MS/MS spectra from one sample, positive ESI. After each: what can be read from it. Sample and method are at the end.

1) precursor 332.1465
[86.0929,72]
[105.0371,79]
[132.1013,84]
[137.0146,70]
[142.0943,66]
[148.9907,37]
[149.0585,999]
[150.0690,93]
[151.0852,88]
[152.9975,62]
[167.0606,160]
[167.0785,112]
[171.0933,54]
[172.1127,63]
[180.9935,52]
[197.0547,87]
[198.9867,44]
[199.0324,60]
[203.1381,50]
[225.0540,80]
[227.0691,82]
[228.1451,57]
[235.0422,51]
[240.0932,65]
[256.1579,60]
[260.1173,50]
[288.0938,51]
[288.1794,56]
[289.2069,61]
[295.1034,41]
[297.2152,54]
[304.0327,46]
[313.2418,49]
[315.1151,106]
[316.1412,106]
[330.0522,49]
Ion formula probably C18H22NO5+. This scan alone may not settle the call. RT 2.1 min.
Annotated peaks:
  227.0691 C14H11O3+
  172.1127 C12H14N+
  149.0585 C9H9O2+
  132.1013 C6H14NO2+

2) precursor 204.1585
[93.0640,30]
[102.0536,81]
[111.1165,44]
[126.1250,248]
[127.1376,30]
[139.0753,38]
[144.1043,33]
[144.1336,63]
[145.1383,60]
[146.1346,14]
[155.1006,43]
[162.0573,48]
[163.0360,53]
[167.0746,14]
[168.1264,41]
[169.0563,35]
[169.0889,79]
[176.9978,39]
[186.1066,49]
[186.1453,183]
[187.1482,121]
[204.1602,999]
Composition C10H22NO3+; not identified further. This scan alone may not settle the call. RT 2.2 min.

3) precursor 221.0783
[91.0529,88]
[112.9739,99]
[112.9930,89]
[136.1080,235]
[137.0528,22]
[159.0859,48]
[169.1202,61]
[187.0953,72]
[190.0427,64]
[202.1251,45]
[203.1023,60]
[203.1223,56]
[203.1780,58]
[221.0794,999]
Ion formula probably C10H14NaO4+. This ion alone may not settle the call. RT 2.2 min.

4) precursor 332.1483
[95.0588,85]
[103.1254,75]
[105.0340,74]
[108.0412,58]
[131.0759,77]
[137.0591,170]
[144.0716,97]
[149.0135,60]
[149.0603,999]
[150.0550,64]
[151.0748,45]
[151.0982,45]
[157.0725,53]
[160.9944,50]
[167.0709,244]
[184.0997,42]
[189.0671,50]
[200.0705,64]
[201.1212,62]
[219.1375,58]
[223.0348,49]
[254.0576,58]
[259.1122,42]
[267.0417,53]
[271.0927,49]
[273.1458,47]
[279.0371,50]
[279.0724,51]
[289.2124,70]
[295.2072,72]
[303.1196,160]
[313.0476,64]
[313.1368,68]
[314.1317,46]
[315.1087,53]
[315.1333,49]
Ion formula probably C18H22NO5+. RT 2.2 min.
Annotated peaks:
  303.1196 C17H19O5+
  273.1458 C17H21O3+
  219.1375 C14H19O2+
  200.0705 C12H10NO2+
  167.0709 C9H11O3+
  151.0982 C6H15O4+
  151.0748 C9H11O2+
  150.0550 C8H8NO2+
  149.0603 C9H9O2+
  137.0591 C8H9O2+
  105.0340 C7H5O+

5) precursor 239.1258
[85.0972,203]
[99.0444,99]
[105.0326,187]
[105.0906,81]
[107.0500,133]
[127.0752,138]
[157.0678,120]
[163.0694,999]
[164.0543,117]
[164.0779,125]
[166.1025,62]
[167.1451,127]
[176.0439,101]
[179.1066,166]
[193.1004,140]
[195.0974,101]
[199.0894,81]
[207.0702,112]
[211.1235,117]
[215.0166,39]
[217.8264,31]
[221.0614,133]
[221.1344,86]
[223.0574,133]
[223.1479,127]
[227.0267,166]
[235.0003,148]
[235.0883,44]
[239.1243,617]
Precursor loses C2H4O2 to 179.1066. By mass alone: 105.0906 C5H13O2+. RT 2.2 min.

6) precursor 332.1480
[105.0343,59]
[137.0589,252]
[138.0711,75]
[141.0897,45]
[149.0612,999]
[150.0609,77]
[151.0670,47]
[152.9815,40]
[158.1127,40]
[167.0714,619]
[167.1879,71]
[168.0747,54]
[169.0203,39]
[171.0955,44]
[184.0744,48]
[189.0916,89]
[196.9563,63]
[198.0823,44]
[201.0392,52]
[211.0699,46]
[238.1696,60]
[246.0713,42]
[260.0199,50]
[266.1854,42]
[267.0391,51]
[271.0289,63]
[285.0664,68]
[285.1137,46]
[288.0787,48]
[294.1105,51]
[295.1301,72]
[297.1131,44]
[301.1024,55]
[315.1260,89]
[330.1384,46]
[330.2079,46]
Ion formula probably C18H22NO5+. RT 2.2 min.
Annotated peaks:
  315.1260 C18H19O5+
  297.1131 C18H17O4+
  285.1137 C17H17O4+
  189.0916 C12H13O2+
  184.0744 C12H10NO+
  167.0714 C9H11O3+
  149.0612 C9H9O2+
  141.0897 C8H13O2+
  137.0589 C8H9O2+
  105.0343 C7H5O+

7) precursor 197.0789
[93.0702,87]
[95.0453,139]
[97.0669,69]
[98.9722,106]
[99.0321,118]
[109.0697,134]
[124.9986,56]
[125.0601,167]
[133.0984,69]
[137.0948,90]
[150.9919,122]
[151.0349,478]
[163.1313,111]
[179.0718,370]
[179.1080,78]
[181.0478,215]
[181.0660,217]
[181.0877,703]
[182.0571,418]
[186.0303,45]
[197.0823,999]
Composition C10H13O4+; not identified further. This scan alone may not settle the call. RT 2.2 min.

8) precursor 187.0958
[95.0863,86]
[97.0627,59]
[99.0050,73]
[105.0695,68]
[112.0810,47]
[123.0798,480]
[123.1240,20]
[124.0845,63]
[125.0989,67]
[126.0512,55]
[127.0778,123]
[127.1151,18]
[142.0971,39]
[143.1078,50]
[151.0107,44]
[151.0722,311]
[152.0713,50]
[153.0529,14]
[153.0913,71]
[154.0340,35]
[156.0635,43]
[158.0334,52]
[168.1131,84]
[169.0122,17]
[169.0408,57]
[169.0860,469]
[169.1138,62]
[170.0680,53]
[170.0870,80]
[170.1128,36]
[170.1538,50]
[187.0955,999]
Likely formula C9H14O4 ([M+H]+, ion C9H15O4+). RT 2.2 min.

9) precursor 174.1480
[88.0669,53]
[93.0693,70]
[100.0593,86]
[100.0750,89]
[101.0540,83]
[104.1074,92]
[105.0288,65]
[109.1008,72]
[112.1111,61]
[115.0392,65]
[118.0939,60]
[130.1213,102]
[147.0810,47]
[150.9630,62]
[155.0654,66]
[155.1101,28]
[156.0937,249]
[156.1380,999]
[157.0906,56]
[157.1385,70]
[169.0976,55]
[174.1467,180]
Likely formula C9H19NO2 ([M+H]+, ion C9H20NO2+). RT 2.3 min.
Annotated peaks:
  156.1380 C9H18NO+
  130.1213 C7H16NO+
  112.1111 C7H14N+
  109.1008 C8H13+
  104.1074 C5H14NO+
  100.0750 C5H10NO+
  93.0693 C7H9+

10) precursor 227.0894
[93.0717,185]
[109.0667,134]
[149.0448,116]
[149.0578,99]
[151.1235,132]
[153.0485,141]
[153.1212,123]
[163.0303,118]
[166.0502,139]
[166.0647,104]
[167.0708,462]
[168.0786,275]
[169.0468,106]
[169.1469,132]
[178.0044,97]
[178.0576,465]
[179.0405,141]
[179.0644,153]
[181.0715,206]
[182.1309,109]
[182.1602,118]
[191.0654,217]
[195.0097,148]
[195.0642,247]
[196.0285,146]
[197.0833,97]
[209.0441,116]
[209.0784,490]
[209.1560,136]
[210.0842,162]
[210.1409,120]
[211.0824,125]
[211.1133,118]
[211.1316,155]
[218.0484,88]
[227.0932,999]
Composition C11H15O5+; not identified further. This scan alone may not settle the call. RT 2.3 min.

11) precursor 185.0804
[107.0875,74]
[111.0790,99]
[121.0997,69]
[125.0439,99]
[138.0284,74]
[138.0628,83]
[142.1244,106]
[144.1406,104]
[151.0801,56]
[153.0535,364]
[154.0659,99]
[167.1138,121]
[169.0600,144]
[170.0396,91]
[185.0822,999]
Composition C9H13O4+; not identified further. This scan alone may not settle the call. RT 2.3 min.

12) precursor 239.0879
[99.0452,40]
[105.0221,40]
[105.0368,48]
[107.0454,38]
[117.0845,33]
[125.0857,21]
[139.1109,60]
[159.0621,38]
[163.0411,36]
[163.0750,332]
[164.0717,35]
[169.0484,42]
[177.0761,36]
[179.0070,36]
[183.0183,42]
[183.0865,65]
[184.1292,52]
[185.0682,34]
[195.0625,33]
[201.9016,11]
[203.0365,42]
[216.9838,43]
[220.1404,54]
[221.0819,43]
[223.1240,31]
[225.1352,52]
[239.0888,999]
Ion formula probably C12H15O5+. This scan alone may not settle the call. RT 2.3 min.

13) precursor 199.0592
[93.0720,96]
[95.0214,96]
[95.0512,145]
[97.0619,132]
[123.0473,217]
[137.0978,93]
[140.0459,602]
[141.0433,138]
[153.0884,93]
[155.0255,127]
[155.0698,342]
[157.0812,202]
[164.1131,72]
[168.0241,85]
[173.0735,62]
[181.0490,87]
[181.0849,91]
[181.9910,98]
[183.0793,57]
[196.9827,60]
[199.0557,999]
Precursor loses H2O to 181.0490, CO2 to 155.0698. RT 2.3 min.

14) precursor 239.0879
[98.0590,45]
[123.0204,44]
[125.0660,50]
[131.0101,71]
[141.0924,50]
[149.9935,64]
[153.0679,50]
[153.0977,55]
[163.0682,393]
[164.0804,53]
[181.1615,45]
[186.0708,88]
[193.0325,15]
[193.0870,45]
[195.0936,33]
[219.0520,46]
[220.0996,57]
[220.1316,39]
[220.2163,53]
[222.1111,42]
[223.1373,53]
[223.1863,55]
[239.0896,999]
Ion formula probably C12H15O5+. This scan alone may not settle the call. RT 2.4 min.

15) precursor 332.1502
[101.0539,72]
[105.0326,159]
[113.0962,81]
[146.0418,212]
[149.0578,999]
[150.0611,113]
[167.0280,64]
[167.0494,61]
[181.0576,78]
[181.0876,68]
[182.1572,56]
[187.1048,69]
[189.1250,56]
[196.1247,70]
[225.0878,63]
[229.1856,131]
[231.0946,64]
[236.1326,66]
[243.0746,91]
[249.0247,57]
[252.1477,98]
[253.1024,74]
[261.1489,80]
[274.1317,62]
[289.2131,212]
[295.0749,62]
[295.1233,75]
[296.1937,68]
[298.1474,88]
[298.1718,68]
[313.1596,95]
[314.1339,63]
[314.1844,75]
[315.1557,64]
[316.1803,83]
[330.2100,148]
Composition C18H22NO5+; not identified further. This scan alone may not settle the call. Much of the strong signal is not assigned to this ion. RT 2.4 min.

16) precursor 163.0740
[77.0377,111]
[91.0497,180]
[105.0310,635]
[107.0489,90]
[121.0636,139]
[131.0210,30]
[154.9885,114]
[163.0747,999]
Ion formula probably C10H11O2+. This scan alone may not settle the call. RT 2.4 min.

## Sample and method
Organism: Homo sapiens
Acquired on: maXis
This injection: material: skin swab; extract: 80% methanol; treatment: decomposition of donor body outdoors; method: reverse phase C18, positive ESI, maXis II; clinical group: deceased
Project: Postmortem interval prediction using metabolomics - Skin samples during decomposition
